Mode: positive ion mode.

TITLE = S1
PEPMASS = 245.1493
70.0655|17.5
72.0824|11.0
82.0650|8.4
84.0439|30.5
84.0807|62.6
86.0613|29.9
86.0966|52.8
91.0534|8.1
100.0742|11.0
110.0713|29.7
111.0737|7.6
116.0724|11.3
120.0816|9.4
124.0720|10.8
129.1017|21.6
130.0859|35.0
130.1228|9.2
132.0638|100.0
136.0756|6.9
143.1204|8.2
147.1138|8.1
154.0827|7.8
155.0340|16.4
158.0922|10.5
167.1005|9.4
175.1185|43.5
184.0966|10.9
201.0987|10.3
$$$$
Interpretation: C11H21N2O4+; most likely C11H20N2O4 as [M+H]+. No structure assigned. Class: Carboxylic acids and derivatives. A better scan would help confirm this. Elutes at 32 s.
Possible structures for C11H20N2O4 [M+H]+ (probability): CC(C)CC(N)C(=O)N1CC(O)CC1C(=O)O (0.31) | isoleucyl-hydroxyproline, CCC(C)C(N)C(=O)N1CC(O)CC1C(=O)O (0.21) | none of these (0.48)
Assigned peaks: 184.0966 C9H14NO3+ (loss of C2H7NO) | 136.0756 C8H10NO+ (loss of C3H11NO3) | 130.1228 C7H16NO+ (loss of C4H5NO3) | 130.0859 C6H12NO2+ (loss of C5H9NO2) | 129.1017 C6H13N2O+ (loss of C5H8O3) | 91.0534 C7H7+ (loss of C4H14N2O4) | 86.0966 C5H12N+ (loss of C6H9NO4) | 84.0807 C5H10N+ (loss of C6H11NO4) | 84.0439 C4H6NO+ (loss of C7H15NO3) | 82.0650 C5H8N+ (loss of C6H13NO4) | 70.0655 C4H8N+ (loss of C7H13NO4)

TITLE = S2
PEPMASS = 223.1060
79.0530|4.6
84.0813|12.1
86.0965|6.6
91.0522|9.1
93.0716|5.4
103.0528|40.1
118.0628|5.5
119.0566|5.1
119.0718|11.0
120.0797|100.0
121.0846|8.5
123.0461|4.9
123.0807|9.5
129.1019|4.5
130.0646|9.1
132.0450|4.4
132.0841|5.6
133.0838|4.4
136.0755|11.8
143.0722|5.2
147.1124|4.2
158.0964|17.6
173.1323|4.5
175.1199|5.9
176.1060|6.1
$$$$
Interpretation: Low-mass fragments fit 158.0964 C11H12N+, 136.0755 C8H10NO+, 130.0646 C9H8N+, 86.0965 C5H12N+. Formula: undetermined. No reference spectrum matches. Elutes at 56 s.

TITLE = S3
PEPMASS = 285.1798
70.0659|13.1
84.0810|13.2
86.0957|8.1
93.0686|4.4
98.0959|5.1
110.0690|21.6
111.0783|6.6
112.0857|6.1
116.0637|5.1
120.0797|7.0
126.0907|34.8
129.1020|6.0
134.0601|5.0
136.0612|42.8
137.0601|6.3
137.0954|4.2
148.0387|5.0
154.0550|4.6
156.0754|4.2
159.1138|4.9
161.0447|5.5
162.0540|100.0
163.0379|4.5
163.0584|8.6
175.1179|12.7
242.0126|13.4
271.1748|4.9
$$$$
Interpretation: Low-mass fragments fit 136.0612 C5H6N5+, 129.1020 C6H13N2O+, 126.0907 C7H12NO+, 98.0959 C6H12N+, 86.0957 C5H12N+, 84.0810 C5H10N+. Formula: undetermined. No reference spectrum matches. Elutes at 81 s.

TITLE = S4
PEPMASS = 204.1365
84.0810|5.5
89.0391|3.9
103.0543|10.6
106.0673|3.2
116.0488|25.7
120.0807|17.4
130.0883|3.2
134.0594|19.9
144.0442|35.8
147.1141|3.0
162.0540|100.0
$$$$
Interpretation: Low-mass fragments fit 116.0488 C8H6N+, 103.0543 C8H7+, 84.0810 C5H10N+. Formula: undetermined. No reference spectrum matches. Elutes at 132 s.

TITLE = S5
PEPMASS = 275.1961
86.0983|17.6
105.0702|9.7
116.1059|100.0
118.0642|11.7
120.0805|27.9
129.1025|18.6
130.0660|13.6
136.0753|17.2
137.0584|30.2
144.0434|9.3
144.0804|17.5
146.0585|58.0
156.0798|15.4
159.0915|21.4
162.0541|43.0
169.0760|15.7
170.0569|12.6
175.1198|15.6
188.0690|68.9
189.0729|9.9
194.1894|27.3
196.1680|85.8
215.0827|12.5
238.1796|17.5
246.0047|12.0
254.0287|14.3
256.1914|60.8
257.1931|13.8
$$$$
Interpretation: Formula: undetermined. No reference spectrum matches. Elutes at 140 s.

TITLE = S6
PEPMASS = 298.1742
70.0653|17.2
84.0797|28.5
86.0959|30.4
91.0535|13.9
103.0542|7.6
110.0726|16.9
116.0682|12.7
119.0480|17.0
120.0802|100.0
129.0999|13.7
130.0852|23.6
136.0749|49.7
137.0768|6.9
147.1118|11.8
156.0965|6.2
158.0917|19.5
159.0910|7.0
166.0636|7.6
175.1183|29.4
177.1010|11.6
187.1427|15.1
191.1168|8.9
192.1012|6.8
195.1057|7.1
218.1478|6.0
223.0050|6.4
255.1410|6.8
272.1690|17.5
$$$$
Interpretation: Low-mass fragments fit 158.0917 C6H12N3O2+, 147.1118 C6H15N2O2+, 136.0749 C8H10NO+, 103.0542 C8H7+, 91.0535 C7H7+, 86.0959 C5H12N+, 70.0653 C4H8N+. Formula: undetermined. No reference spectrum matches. Elutes at 152 s.

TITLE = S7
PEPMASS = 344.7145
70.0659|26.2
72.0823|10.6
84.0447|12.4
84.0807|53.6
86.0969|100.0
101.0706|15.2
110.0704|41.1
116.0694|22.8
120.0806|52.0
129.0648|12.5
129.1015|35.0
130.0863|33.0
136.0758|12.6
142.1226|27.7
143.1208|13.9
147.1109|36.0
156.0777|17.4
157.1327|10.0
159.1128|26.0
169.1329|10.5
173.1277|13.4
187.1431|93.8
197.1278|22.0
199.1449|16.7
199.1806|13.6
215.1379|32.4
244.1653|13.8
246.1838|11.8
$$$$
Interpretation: Low-mass fragments fit 142.1226 C8H16NO+, 130.0863 C6H12NO2+, 129.1015 C6H13N2O+, 129.0648 C5H9N2O2+, 110.0704 C5H8N3+, 101.0706 C4H9N2O+, 84.0807 C5H10N+. Formula: undetermined. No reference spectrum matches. Elutes at 185 s.

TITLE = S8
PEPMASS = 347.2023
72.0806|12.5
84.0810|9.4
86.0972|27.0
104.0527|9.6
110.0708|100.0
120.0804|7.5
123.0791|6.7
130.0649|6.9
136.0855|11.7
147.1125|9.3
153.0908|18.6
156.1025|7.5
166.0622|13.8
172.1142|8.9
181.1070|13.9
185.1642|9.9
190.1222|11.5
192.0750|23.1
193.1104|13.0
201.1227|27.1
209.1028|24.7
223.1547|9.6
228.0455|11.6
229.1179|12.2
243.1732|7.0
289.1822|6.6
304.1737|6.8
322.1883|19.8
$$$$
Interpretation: Low-mass fragments fit 153.0908 C9H13O2+, 147.1125 C6H15N2O2+, 130.0649 C9H8N+, 110.0708 C5H8N3+, 84.0810 C5H10N+, 72.0806 C4H10N+. Formula: undetermined. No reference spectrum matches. Elutes at 221 s.

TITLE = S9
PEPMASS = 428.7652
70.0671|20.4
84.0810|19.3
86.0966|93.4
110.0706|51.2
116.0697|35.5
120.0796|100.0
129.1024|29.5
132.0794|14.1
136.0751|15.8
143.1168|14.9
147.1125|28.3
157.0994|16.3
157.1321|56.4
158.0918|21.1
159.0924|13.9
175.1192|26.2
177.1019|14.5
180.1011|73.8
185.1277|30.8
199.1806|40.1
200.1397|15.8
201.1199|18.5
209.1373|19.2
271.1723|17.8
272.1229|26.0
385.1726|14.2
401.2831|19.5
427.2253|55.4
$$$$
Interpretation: Low-mass fragments fit 158.0918 C6H12N3O2+, 147.1125 C6H15N2O2+, 136.0751 C8H10NO+, 116.0697 C5H10NO2+, 110.0706 C5H8N3+, 86.0966 C5H12N+, 84.0810 C5H10N+. Formula: undetermined. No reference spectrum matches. Elutes at 221 s.

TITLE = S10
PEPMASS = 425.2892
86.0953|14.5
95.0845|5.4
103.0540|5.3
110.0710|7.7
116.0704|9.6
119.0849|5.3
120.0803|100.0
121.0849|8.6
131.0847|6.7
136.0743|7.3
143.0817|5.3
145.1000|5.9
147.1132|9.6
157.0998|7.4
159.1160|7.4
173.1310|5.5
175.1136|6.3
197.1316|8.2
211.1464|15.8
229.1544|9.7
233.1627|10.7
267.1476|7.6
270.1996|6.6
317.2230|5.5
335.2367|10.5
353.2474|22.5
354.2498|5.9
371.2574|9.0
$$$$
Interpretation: Low-mass fragments fit 159.1160 C12H15+, 145.1000 C11H13+, 131.0847 C10H11+, 119.0849 C9H11+, 116.0704 C5H10NO2+, 110.0710 C5H8N3+, 103.0540 C8H7+. Formula: undetermined. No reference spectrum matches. Elutes at 244 s.

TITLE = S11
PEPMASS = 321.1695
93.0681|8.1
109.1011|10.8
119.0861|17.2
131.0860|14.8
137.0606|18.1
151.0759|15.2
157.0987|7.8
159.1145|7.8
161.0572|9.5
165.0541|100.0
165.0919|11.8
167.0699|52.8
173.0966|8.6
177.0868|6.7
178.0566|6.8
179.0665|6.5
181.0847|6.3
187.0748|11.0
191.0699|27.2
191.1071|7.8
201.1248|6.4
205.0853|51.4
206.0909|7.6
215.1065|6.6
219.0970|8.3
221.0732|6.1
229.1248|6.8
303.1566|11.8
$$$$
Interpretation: Ion formula probably C18H25O5+. Elutes at 311 s.
Assigned peaks: 215.1065 C14H15O2+ (loss of C4H10O3) | 205.0853 C12H13O3+ (loss of C6H12O2) | 191.0699 C11H11O3+ (loss of C7H14O2) | 187.0748 C12H11O2+ (loss of C6H14O3) | 181.0847 C10H13O3+ (loss of C8H12O2) | 167.0699 C9H11O3+ (loss of C9H14O2) | 165.0541 C9H9O3+ (loss of C9H16O2) | 131.0860 C10H11+ (loss of C8H14O5) | 109.1011 C8H13+

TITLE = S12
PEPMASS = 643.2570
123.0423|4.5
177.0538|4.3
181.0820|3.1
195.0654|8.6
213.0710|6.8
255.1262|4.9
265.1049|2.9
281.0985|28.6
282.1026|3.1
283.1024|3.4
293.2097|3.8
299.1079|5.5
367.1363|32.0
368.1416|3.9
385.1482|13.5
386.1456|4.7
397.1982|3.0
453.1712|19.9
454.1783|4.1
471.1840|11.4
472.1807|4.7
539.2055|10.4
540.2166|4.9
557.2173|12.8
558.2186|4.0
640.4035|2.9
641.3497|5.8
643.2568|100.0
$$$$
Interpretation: [M+Na]+ of C28H44O15, probably CC(O)CC(=O)OC(C)CC(=O)OC(C)CC(=O)OC(C)CC(=O)OC(C)CC(=O)OC(C)CC(=O)OC(C)CC(=O)O. Class: Carboxylic acids and derivatives. Elutes at 324 s.
Possible structures for C28H44O15 [M+Na]+ (probability): CC(O)CC(=O)OC(C)CC(=O)OC(C)CC(=O)OC(C)CC(=O)OC(C)CC(=O)OC(C)CC(=O)OC(C)CC(=O)O (0.76) | none of these (0.24)
Assigned peaks: 643.2568 C28H44NaO15+ precursor | 557.2173 C24H38NaO13+ (loss of C4H6O2) | 471.1840 C22H31O11+ (loss of C6H13NaO4) | 454.1783 C20H31NaO10+• | 453.1712 C20H30NaO10+ (loss of C8H14O5) | 397.1982 C22H30NaO5+ | 385.1482 C18H25O9+ | 299.1079 C12H20NaO7+ | 293.2097 C18H29O3+ | 281.0985 C12H18NaO6+ | 195.0654 C10H11O4+ | 181.0820 C8H14NaO3+ | 177.0538 C10H9O3+

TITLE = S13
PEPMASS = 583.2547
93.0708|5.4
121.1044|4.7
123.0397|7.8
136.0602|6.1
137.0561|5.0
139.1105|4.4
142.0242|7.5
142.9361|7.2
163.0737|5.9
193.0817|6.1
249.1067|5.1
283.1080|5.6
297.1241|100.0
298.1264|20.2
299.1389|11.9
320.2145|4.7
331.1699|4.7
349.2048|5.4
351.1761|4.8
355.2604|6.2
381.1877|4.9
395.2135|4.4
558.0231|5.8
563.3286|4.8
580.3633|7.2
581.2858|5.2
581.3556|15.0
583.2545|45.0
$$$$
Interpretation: Ion formula probably C33H35N4O6+. Elutes at 324 s.
Possible structures for C33H34N4O6 [M+H]+ (probability): C=CC1=C(C)C(=O)NC1=Cc1[nH]c(Cc2[nH]c3c(c2CCC(=O)O)C(C)C2=C(C=C)C(=O)NC2=C3)c(CCC(=O)O)c1C (0.16) | none of these (0.84)
Assigned peaks: 583.2545 C33H35N4O6+ precursor | 299.1389 C17H19N2O3+ | 297.1241 C20H15N3+• | 249.1067 C9H17N2O6+ | 193.0817 C6H13N2O5+ | 142.0242 C4H4N3O3+ | 139.1105 C9H15O+ | 137.0561 C3H9N2O4+ | 136.0602 C4H10NO4+ | 123.0397 C2H7N2O4+

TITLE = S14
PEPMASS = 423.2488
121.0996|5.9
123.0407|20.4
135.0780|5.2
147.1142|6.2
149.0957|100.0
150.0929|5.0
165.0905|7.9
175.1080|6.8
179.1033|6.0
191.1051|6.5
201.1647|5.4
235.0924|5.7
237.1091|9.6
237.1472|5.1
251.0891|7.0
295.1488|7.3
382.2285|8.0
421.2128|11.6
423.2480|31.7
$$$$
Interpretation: Ion formula probably C25H36NaO4+. Another ion of the same compound would help confirm this. Elutes at 427 s.
Assigned peaks: 423.2480 C25H36NaO4+ precursor | 237.1472 C14H21O3+ (loss of C11H15NaO) | 237.1091 C11H18NaO4+ (loss of C14H18) | 235.0924 C11H16NaO4+ (loss of C14H20) | 191.1051 C12H15O2+ | 179.1033 C9H16NaO2+ | 175.1080 C10H16NaO+ | 165.0905 C10H13O2+ | 149.0957 C10H13O+ | 135.0780 C7H12NaO+ | 123.0407 C5H8NaO2+

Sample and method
Organism: Mus musculus
Mass spectrometer: maXis
Preparation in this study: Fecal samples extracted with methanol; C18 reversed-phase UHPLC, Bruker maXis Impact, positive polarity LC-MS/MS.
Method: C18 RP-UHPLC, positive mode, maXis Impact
Material: feces
Extract: methanol
Title: SEED Mouse Fecal
